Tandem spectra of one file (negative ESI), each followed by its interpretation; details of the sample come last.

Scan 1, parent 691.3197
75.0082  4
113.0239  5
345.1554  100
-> The ion at 345.1554 would be the monomer if this is a proton-bound dimer. Candidate ion formulas, none certain: C32H51O16- (score 0.57, explains 100%). If C32H51O16-: fragments: 345.1554 C16H25O8-, 113.0239 C5H5O3-. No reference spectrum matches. Energy setting: 30.

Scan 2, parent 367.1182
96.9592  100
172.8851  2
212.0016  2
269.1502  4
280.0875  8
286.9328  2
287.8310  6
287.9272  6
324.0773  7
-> Candidate ion formulas, none certain: C13H23N2O8S- (score 0.16, explains 61%). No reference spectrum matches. Energy setting: 20.

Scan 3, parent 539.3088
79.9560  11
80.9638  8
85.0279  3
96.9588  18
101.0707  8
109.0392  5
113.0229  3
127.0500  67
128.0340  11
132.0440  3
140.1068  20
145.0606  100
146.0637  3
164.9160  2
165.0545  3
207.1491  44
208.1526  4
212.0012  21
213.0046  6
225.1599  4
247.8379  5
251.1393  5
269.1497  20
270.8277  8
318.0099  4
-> Composition C26H43N4O8-; not identified further. A better scan would help confirm this. (p = 0.96). Energy setting: 50.
Peak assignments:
  145.0606 C5H9N2O3-
  207.1491 C12H19N2O-
  251.1393 C13H19N2O3-
  269.1497 C13H21N2O4-

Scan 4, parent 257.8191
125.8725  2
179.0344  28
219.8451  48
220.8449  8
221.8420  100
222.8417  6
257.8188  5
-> Likely inorganic or metal-containing ion. (p = 0.80). Energy setting: 20.

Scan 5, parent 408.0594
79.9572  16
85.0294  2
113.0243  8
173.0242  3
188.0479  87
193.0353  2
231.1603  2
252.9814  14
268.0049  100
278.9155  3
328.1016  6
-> Likely formula C18H19NO6S2 ([M-H]-, ion C18H18NO6S2-). A better scan would help confirm this. (p = 0.83). Energy setting: 25.
Peak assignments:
  113.0243 C5H5O3-
  188.0479 C11H8O3-•
  268.0049 C11H8O6S-•
  328.1016 C18H18NO3S-
Ranked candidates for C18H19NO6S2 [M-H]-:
  COc1ccc2c(OC(CCN)c3cccs3)cccc2c1OS(=O)(=O)O (in silico) (0.14)
  not listed (0.86)

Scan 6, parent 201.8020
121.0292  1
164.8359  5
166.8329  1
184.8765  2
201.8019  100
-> Likely inorganic or metal-containing ion. A better scan would help confirm this. (p = 0.78). Energy setting: 10.

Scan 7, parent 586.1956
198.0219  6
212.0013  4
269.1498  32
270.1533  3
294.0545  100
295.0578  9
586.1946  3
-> Candidate ion formulas, none certain: C30H36NO7S2- (score 0.32, explains 100%). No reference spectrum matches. Energy setting: 20.

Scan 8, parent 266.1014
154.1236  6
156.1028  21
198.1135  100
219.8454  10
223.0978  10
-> Likely formula C10H17NO3 ([M-H+HCOONa]-, ion C11H17NNaO5-). Likely class: Carboxylic acids and derivatives. This ion alone may not settle the call. (p = 0.84). Energy setting: 20.
Peak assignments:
  154.1236 C9H16NO-
  156.1028 C8H14NO2-
  198.1135 C10H16NO3-

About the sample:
Organism listed for the study: Homo sapiens
Data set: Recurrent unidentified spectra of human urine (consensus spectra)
